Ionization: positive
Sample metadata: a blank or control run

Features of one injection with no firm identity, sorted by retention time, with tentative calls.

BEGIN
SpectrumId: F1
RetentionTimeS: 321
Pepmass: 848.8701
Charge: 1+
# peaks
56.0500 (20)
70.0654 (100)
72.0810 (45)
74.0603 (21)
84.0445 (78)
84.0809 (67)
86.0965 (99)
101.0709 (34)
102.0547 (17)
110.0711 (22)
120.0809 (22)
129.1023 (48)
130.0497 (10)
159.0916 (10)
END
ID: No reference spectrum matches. No formula scored well.

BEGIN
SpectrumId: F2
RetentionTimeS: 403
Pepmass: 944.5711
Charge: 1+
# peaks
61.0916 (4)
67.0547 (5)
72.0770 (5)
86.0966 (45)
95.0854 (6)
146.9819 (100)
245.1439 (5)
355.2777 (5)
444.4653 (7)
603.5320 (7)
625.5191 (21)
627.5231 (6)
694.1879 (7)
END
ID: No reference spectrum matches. No formula scored well.

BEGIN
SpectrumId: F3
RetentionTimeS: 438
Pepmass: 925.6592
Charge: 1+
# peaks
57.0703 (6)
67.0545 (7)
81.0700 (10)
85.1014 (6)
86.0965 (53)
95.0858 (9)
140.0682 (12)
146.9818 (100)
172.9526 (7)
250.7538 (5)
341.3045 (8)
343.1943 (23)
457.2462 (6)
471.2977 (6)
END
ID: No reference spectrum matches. No formula scored well.

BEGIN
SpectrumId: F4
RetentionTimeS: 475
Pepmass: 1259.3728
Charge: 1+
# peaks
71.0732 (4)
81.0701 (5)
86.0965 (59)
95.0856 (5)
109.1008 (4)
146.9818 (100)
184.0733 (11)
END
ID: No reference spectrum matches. No formula scored well.

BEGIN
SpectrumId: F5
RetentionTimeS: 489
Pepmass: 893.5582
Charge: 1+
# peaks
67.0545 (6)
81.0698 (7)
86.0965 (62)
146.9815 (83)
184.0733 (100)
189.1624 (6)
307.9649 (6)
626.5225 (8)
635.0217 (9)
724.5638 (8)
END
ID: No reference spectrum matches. No formula scored well.

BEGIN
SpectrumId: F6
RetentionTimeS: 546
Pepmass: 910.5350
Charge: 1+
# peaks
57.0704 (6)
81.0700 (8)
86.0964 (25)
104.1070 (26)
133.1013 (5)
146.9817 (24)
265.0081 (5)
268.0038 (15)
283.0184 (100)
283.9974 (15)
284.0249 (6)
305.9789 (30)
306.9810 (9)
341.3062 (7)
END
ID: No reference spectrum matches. No formula scored well.
